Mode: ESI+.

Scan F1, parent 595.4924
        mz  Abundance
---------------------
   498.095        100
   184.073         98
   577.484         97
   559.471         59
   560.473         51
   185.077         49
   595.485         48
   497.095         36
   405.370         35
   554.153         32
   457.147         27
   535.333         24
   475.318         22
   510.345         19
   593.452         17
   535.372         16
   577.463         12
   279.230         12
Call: Losses from the precursor: H2O to 577.484, 2 H2O to 559.471. Eluted at 120 s.

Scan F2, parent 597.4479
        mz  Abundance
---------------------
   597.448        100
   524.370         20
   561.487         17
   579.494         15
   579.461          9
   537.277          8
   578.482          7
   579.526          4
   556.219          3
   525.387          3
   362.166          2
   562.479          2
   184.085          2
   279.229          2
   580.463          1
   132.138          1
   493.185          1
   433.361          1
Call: Ion formula probably C36H62NaO5+. This ion alone may not settle the call. Eluted at 140 s.

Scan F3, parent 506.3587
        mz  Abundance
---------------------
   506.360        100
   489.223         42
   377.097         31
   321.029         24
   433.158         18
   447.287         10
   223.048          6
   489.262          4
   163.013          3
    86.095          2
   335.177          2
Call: Ion formula probably C26H53NO6P+. Some main peaks are unassigned, so the spectrum may be mixed. Eluted at 144 s.

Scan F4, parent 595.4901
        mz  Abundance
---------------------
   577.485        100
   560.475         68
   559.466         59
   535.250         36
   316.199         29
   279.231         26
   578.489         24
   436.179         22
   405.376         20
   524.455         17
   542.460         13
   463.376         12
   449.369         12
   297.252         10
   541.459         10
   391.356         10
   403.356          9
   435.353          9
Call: Ion formula probably C36H67O6+. This scan alone may not settle the call. Eluted at 153 s.

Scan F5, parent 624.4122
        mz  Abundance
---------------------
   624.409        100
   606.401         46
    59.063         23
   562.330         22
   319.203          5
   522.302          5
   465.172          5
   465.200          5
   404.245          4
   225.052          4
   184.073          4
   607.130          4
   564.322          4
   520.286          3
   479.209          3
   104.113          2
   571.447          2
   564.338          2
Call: Ion formula probably C31H61NO9P+. What was isolated is the M+2 isotope of that ion. Eluted at 155 s.

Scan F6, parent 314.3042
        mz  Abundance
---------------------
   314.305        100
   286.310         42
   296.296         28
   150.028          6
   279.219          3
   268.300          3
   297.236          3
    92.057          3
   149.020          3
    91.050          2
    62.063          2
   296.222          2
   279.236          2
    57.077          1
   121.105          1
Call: Losses from the precursor: H2O to 296.296, CO to 286.310. Ranked ion formulas (unconfirmed): C19H40NO2+, score 0.94. If right, neutral C19H39NO2, [M+H]+. Assuming C19H40NO2+: main product ions: 296.296 C19H38NO+, 286.310 C18H40NO+, 268.300 C18H38N+. Eluted at 175 s.

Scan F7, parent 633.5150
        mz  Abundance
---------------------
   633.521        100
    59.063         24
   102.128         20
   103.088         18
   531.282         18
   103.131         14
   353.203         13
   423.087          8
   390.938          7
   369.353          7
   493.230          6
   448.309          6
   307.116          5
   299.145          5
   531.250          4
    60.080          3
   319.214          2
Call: Small ions: 102.128 C6H16N+, 60.080 C3H10N+. Eluted at 176 s.

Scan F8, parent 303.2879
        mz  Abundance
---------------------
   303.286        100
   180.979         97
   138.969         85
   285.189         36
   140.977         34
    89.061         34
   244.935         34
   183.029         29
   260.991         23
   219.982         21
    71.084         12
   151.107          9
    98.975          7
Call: Small ions: 89.061 C4H9O2+. Possible markers: 89.061 (polyethylene glycol unit). Eluted at 177 s.

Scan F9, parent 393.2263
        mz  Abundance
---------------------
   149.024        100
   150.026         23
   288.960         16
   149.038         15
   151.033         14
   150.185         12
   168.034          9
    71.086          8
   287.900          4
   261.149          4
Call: Ion C22H33O6+, likely [M+H]+ of C22H32O6; structure open. Estimated probability 0.89. Eluted at 179 s.
Peak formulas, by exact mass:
- 71.086 C5H11+
- 149.024 C8H5O3+

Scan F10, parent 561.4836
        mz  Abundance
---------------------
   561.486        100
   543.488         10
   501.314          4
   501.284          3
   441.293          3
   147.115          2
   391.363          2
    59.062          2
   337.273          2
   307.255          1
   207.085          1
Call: Ion formula probably C36H65O4+. This scan alone may not settle the call. Eluted at 179 s.

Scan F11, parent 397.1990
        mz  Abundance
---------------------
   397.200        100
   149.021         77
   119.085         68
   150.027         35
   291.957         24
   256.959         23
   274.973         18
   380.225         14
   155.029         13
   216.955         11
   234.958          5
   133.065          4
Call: Ion formula probably C24H29O5+. This ion alone may not settle the call. Some main peaks are unassigned, so the spectrum may be mixed. Eluted at 180 s.

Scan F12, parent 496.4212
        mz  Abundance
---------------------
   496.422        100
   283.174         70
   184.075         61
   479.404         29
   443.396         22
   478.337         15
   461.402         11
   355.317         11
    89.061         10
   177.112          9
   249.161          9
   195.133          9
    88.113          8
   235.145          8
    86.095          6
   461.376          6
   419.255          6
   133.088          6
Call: Small ions: 89.061 C4H9O2+, 86.095 C5H12N+. Eluted at 181 s.

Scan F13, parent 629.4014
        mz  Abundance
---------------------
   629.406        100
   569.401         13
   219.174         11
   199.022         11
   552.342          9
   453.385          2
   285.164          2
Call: Ion C35H58NaO8+, likely [M+Na]+ of C35H58O8; structure open. Class: Prenol lipids. This ion alone may not settle the call. Estimated probability 0.91. Eluted at 194 s.
Peak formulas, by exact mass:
- 199.022 C6H8NaO6+
- 219.174 C15H23O+
- 285.164 C22H21+
- 629.406 C35H58NaO8+ (precursor)

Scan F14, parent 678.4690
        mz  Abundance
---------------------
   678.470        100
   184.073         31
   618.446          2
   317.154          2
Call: Ion formula probably C35H69NO9P+. Estimated probability 0.84. Eluted at 194 s.
Peak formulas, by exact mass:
- 184.073 C5H15NO4P+
- 317.154 C22H21O2+
- 618.446 C33H65NO7P+
- 678.470 C35H69NO9P+ (precursor)

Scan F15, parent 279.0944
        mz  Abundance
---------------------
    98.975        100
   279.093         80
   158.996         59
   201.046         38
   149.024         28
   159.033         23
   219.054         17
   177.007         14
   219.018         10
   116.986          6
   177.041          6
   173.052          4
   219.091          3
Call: Ion formula C18H16OP+; adduct and structure open. Some main peaks are unassigned, so the spectrum may be mixed. Eluted at 201 s.

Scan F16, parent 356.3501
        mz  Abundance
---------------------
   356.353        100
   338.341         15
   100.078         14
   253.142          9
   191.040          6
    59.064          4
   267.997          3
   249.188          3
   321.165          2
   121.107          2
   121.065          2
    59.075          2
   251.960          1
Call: Ion formula probably C22H46NO2+. Eluted at 204 s.

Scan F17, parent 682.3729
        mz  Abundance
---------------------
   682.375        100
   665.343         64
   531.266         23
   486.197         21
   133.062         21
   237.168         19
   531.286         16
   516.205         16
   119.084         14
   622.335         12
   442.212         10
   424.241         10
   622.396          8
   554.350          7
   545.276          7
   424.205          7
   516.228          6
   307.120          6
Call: No confident match or formula. Eluted at 212 s.

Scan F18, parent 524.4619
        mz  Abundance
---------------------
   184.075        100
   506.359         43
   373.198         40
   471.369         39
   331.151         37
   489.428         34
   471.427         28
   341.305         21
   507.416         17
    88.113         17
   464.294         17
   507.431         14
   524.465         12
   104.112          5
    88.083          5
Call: Losses from the precursor: H2O + NH3 to 489.428. Small ions: 88.113 C5H14N+. Eluted at 215 s.

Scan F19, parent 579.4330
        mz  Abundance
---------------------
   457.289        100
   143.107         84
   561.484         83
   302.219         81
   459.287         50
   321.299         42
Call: Ion formula probably C36H60NaO4+. This ion alone may not settle the call. Eluted at 215 s.

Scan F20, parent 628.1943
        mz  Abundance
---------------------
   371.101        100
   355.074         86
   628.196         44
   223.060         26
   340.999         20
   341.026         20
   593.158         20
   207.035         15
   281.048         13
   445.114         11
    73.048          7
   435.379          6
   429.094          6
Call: Reads as siloxane background ion. Estimated probability 0.95. Eluted at 215 s.

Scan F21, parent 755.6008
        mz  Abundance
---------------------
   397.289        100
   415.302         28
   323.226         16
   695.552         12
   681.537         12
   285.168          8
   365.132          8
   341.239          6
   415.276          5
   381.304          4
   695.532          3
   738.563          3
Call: Ranked ion formulas (unconfirmed): C43H84N2O6P+, score 0.13. Eluted at 220 s.

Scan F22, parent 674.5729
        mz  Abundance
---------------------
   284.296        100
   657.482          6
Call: Ranked ion formulas (unconfirmed): C42H76NO5+, score 0.12. Eluted at 231 s.

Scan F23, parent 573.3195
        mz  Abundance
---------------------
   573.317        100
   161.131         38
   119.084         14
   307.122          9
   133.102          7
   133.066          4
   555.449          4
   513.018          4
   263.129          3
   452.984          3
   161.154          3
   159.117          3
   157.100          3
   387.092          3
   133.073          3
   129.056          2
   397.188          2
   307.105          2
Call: Small ions: 161.154 C9H21O2+, 159.117 C12H15+, 133.102 C10H13+. Eluted at 233 s.

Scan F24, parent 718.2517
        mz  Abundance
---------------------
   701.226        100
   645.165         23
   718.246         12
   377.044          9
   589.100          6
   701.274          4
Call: Losses from the precursor: NH3 to 701.226. Ranked ion formulas (unconfirmed): C31H44NO18+, score 0.58; C29H45NNaO18+, score 0.19; C32H42F2NO15+, score 0.13. If right, neutral C31H40O18, [M+NH4]+. Assuming C31H44NO18+: assigned ions: 701.226 C31H41O18+, 645.165 C27H33O18+, 589.100 C23H25O18+. Eluted at 233 s.

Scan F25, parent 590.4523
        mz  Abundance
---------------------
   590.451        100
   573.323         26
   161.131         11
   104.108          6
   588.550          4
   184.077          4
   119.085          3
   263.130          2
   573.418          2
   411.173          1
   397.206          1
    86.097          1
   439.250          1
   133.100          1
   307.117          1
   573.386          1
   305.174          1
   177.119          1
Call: Small ions: 104.108 C5H14NO+, 86.097 C5H12N+. Possible markers: 104.108 (choline). Eluted at 246 s.

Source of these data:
Species: Homo sapiens
Study design: Plasma lipidomics of patients with metabolic syndrome across several clinic visits, compared with control subjects. Pooled plasma, experiment pools and lipid standards serve as quality controls.
Clinical group: control
Material: plasma
Dataset: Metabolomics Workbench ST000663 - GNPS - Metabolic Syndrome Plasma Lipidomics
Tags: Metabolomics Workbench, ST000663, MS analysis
